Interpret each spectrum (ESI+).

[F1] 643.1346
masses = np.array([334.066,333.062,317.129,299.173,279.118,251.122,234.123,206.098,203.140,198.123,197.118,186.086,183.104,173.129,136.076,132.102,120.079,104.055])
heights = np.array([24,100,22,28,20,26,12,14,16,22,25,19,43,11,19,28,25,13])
ion = ["","","","","","","","","","","","","","","C8H10NO+","","C6H11NNa+",""]
What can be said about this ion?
Ion formula probably C24H28N8NaO8S2+. A better scan would help confirm this. Confidence 0.72. It comes off at 231 s.

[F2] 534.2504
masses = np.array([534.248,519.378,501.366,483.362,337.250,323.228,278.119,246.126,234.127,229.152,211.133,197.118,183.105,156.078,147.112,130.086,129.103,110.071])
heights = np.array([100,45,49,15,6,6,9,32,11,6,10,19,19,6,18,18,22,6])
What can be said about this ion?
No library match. No confident formula. Low-mass fragments fit 147.112 C6H15N2O2+. It comes off at 239 s.

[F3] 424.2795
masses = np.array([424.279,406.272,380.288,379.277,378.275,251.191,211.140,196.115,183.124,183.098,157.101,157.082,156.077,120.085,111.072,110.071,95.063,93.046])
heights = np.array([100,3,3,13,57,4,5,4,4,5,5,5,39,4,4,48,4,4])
ion = ["C22H38N3O5+ (precursor)","C22H36N3O4+","","","C21H36N3O3+","","","C14H14N+","","C5H15N2O5+","C12H13+","","C6H10N3O2+","","","C5H8N3+","C5H7N2+","C5H5N2+"]
Which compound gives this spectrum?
Ion C22H38N3O5+, likely [M+H]+ of C22H37N3O5; structure open. Likely class: Carboxylic acids and derivatives. Confidence 0.88. It comes off at 240 s.
Candidates for C22H37N3O5 [M+H]+, with the chance of each: O=C(O)CCCCCCCCCCCCCCC(=O)NC(Cc1cnc[nH]1)C(=O)O (in silico): 20%; not listed: 80%

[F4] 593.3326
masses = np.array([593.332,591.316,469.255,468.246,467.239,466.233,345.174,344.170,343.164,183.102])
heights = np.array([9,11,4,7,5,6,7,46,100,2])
ion = ["C33H45N4O6+ (precursor)","","C30H33N2O3+","","C30H31N2O3+","C26H32N3O5+","","","",""]
What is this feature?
Ion C33H45N4O6+, likely [M+H]+ of C33H44N4O6; structure open. Likely class: Tetrapyrroles and derivatives. A better scan would help confirm this. Confidence 0.80. It comes off at 249 s.
Candidates for C33H44N4O6 [M+H]+, with the chance of each: CCC1=C(C)C(=O)NC1CC1=NC(=Cc2[nH]c(CC3NC(=O)C(CC)C3C)c(C)c2CCC(=O)O)C(CCC(=O)O)=C1C (in silico): 10%; CCC=C(C)C(Cc1[nH]c(C=C2N=C(CC3NC(=O)C(C)=C3CC)C(C)=C2CCC(=O)O)c(CCC(=O)O)c1C)NC=O: 3%; not listed: 87%

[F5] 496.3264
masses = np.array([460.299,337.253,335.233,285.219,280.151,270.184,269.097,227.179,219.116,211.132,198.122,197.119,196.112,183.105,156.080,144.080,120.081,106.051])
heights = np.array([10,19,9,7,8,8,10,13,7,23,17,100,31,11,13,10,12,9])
ion = ["","C24H33O+","","","","","","C17H23+","C17H15+","C12H19O3+","","C11H17O3+","C14H14N+","","C11H10N+","C10H10N+","C8H10N+","C3H8NO3+"]
Best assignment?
Ion C27H46NO7+, likely [M+H]+ of C27H45NO7; structure open. Likely class: Steroids and steroid derivatives. A better scan would help confirm this. Confidence 0.84. It comes off at 260 s.
Candidates for C27H45NO7 [M+H]+, with the chance of each: Ser-aMCA, CC(CCC(=O)NC(CO)C(=O)O)C1CCC2C3C(O)C(O)C4CC(O)CCC4(C)C3CCC12C (in silico): 6%; Ser-CA, CC(CCC(=O)NC(CO)C(=O)O)C1CCC2C3C(O)CC4CC(O)CCC4(C)C3CC(O)C12C: 4%; not listed: 90%

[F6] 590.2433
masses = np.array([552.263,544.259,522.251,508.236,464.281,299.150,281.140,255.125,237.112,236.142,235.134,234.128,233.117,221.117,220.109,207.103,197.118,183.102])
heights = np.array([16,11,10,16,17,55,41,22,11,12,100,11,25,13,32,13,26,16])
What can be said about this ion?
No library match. Tentative formulas, best first: C33H36NO9+, score 0.65; C30H40NO9S+, score 0.29. Top candidate: [M+H]+ of C33H35NO9. Assuming C33H36NO9+: fragments: 508.236 C29H34NO7+, 299.150 C15H23O6+, 281.140 C15H21O5+, 255.125 C13H19O5+, 237.112 C13H17O4+, 235.134 C14H19O3+, 234.128 C17H16N+, 233.117 C14H17O3+, 221.117 C13H17O3+, 207.103 C12H15O3+, 197.118 C11H17O3+, 183.102 C10H15O3+. It comes off at 262 s.

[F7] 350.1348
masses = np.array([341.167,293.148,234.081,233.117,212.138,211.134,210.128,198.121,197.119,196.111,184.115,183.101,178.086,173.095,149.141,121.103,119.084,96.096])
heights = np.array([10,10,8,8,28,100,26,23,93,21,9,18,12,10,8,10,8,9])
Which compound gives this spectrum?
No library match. No confident formula. Low-mass fragments fit 149.141 C5H17N4O+, 121.103 C9H13+. It comes off at 263 s.

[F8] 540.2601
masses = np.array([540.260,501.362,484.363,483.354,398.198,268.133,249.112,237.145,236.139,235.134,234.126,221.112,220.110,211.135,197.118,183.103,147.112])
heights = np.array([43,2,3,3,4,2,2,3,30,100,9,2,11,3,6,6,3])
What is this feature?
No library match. Tentative formulas, best first: C25H38N3O10+, score 0.10. It comes off at 265 s.

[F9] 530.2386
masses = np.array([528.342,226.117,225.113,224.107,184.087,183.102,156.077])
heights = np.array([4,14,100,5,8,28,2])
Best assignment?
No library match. Tentative formulas, best first: C26H37NNaO9+, score 0.09. It comes off at 266 s.

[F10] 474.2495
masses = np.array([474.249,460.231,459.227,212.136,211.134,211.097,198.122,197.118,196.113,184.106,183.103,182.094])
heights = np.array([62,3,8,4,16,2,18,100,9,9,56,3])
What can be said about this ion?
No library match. Tentative formulas, best first: C24H37NNaO7+, score 0.17. It comes off at 279 s.

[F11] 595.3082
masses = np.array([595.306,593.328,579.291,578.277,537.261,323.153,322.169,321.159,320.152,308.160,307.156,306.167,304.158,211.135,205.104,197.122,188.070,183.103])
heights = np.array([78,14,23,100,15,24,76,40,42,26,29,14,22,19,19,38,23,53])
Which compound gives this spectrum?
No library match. No confident formula. Precursor loses NH3 to 578.277. It comes off at 330 s.

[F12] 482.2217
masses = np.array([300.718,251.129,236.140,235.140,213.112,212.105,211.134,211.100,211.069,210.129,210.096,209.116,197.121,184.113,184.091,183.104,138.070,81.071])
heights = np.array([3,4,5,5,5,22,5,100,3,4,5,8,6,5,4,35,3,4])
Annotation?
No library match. Tentative formulas, best first: C27H32NO7+, score 0.19; C24H36NO7S+, score 0.09. It comes off at 336 s.

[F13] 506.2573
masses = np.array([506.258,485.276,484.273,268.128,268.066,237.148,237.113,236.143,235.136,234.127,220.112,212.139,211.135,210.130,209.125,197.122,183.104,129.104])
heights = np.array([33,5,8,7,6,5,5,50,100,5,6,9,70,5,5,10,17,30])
ion = ["","","","","","","","","","","","","C12H19O3+","C15H16N+","","","C10H15O3+",""]
What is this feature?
Ion formula probably C21H42NNaO9P+. Another ion of the same compound would help confirm this. Confidence 0.50. It comes off at 364 s.

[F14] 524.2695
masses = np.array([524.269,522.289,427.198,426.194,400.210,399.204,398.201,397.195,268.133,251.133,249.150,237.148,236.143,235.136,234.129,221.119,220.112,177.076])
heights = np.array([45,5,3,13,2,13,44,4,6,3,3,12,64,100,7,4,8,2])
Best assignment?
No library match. Tentative formulas, best first: C30H38NO7+, score 0.37; C27H42NO7S+, score 0.33; C23H42NO12+, score 0.25. It comes off at 368 s.

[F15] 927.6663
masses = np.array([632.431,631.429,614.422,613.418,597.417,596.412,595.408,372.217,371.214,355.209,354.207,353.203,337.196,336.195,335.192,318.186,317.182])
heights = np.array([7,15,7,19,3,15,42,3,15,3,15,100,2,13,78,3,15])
ion = ["","","","C37H57O7+","","","","","C25H27N2O+","","","C25H25N2+","","","","",""]
Best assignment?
Ion formula probably C54H91N2O10+. Another ion of the same compound would help confirm this. Confidence 0.64. It comes off at 390 s.

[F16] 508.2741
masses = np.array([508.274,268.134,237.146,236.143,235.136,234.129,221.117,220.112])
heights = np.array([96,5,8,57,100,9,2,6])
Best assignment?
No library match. Tentative formulas, best first: C25H43NNaO6S+, score 0.09. It comes off at 392 s.

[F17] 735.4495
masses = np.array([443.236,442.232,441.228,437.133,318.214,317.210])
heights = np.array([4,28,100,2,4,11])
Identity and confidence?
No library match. No confident formula. It comes off at 409 s.

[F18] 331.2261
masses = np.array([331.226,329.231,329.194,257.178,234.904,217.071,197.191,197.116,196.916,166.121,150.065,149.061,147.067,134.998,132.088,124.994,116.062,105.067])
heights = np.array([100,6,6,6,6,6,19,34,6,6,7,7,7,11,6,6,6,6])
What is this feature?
Ion formula C19H32NaO3+; adduct and structure open. Another ion of the same compound would help confirm this. It comes off at 460 s.

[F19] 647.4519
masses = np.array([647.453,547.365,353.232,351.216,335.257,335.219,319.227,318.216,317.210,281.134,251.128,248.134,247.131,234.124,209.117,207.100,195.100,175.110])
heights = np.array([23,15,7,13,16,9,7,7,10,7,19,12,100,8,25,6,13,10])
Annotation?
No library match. Tentative formulas, best first: C36H64NaO8+, score 0.09. It comes off at 463 s.

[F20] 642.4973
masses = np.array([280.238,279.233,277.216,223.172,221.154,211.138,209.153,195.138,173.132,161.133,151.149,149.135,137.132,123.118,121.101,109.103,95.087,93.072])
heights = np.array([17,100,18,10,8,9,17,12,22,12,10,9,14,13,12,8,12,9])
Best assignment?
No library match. Tentative formulas, best first: C36H68NO8+, score 0.64. Assuming C36H68NO8+: main product ions: 279.233 C18H31O2+, 277.216 C18H29O2+, 223.172 C14H23O2+, 221.154 C14H21O2+, 209.153 C13H21O2+, 195.138 C12H19O2+, 173.132 C13H17+, 161.133 C12H17+, 151.149 C11H19+, 149.135 C11H17+, 137.132 C10H17+, 123.118 C9H15+, 121.101 C9H13+, 109.103 C8H13+, 95.087 C7H11+, 93.072 C7H9+. It comes off at 463 s.

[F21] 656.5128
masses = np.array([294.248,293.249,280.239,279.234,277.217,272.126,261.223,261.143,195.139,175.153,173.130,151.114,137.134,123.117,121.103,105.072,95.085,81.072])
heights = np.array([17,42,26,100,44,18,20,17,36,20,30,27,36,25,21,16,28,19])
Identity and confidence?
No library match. No confident formula. Low-mass fragments fit 137.134 C10H17+, 121.103 C9H13+, 81.072 C6H9+. It comes off at 502 s.

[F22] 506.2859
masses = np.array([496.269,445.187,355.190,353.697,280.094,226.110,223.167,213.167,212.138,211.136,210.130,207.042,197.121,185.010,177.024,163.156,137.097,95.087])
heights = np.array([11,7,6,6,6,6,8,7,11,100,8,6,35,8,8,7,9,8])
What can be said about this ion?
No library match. No confident formula. Low-mass fragments fit 163.156 C6H19N4O+, 95.087 C7H11+. It comes off at 507 s.

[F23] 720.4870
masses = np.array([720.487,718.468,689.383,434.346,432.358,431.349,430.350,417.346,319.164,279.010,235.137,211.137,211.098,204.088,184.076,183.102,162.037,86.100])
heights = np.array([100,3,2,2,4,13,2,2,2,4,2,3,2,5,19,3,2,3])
ion = ["C37H71NO10P+ (precursor)","","","","","","C24H49NO3P+","","","","","","C11H15O4+","C8H14NO5+","","C10H15O3+","",""]
What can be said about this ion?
Ion formula probably C37H71NO10P+. Confidence 0.59. It comes off at 515 s.

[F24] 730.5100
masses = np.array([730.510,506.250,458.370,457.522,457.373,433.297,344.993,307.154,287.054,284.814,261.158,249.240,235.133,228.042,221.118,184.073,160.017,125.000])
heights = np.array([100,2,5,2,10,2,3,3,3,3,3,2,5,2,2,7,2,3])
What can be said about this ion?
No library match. Tentative formulas, best first: C39H73NO9P+, score 0.11. It comes off at 568 s.

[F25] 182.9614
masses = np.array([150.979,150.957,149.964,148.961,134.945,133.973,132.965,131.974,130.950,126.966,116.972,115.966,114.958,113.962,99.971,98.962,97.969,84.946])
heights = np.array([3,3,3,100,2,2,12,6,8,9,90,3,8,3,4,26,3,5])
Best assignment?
Likely inorganic or metal-containing ion. Confidence 0.80. It comes off at 731 s.

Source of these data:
Organism: Mus musculus
Mass spectrometer: impact
Extract: methanol-water (1:1)
Material: caecum tissue
Method: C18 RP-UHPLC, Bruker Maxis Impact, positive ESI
Health: healthy
Dataset: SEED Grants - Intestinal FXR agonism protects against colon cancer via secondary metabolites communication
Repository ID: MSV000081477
